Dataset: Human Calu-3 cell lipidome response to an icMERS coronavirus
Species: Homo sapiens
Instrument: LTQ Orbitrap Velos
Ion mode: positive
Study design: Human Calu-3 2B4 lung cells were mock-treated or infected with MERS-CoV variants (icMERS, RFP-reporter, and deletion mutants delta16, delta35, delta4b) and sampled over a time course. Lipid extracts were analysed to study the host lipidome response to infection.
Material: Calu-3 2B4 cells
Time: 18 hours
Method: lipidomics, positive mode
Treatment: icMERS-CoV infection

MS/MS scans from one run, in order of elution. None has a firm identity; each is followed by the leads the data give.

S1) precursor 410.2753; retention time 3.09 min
(410.2727, 26)[C19H40NO8+ precursor] (159.1164, 17)[C12H15+] (157.0856, 39)[C8H13O3+] (141.0910, 40)[C8H13O2+] (137.0962, 33)[C9H13O+] (135.1167, 13)[C10H15+] (131.0705, 41)[C6H11O3+] (125.0602, 18)[C7H9O2+] (123.0805, 75)[C8H11O+] (121.1013, 13)[C9H13+] (119.0858, 13)[C9H11+] (115.0755, 35)[C6H11O2+] (113.0598, 45)[C6H9O2+] (111.0805, 26)[C7H11O+] (101.0594, 67)[C5H9O2+] (99.0439, 57)[C5H7O2+] (97.0646, 100)[C6H9O+] (95.0851, 23)[C7H11+]
What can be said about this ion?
C19H40NO8+; most likely C19H36O8 as [M+NH4]+. No structure assigned. Confidence 0.89.

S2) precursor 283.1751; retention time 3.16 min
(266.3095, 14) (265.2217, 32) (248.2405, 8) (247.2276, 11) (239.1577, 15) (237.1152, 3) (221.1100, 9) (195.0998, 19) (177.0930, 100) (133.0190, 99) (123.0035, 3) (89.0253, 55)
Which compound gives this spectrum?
The ion is C12H27O7+. This scan alone may not settle the call. Some main peaks are unassigned, so the spectrum may be mixed.

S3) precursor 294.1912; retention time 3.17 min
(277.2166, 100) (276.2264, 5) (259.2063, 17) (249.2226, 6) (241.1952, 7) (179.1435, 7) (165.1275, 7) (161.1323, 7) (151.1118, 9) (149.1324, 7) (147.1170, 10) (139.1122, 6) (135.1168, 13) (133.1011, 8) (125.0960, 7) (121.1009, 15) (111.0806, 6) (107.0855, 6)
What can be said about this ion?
Ion formula probably C13H28NO6+. This scan alone may not settle the call. Some main peaks are unassigned, so the spectrum may be mixed.

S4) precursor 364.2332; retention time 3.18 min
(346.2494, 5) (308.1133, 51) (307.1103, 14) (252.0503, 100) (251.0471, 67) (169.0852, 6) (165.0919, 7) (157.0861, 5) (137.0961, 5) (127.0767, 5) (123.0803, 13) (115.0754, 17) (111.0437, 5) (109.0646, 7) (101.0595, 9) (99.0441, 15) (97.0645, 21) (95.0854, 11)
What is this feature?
Ion formula probably C17H34NO7+. Some main peaks are unassigned, so the spectrum may be mixed.

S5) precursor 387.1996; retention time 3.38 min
(387.1992, 100)[C17H32NaO8+ precursor] (313.1628, 43)[C14H26NaO6+ (loss of C3H6O2)] (306.8528, 8) (295.1504, 4) (255.1206, 35)[C11H20NaO5+ (loss of C6H12O3)] (253.1413, 14)[C12H22NaO4+ (loss of C5H10O4)] (239.1252, 14)[C11H20NaO4+ (loss of C6H12O4)] (234.9181, 12) (201.9960, 3) (195.0994, 61)[C9H16NaO3+ (loss of C8H16O5)] (183.0632, 22)[C7H12NaO4+] (181.0838, 41)[C8H14NaO3+] (165.0134, 4) (154.1528, 3) (137.0578, 13)[C6H10NaO2+] (128.9536, 30) (123.0416, 13)[C5H8NaO2+] (104.9924, 9)
Identity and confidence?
C17H32NaO8+; most likely C17H32O8 as [M+Na]+. No structure assigned. This scan alone may not settle the call. Confidence 0.77.

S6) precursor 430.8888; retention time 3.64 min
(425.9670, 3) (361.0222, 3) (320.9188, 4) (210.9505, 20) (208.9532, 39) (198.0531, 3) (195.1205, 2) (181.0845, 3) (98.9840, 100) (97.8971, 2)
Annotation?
Likely inorganic or metal-containing ion. Confidence 0.80.

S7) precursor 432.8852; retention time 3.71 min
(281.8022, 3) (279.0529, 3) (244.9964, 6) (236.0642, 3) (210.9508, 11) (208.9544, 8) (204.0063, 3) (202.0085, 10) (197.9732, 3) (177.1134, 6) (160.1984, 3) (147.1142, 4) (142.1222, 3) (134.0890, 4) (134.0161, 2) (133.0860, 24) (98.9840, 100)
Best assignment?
Likely inorganic or metal-containing ion. This scan alone may not settle the call. Confidence 0.78.

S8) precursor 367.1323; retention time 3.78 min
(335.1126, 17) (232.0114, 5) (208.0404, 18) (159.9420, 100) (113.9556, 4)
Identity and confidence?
The ion is C17H23N2O5S+. This scan alone may not settle the call. Some main peaks are unassigned, so the spectrum may be mixed.
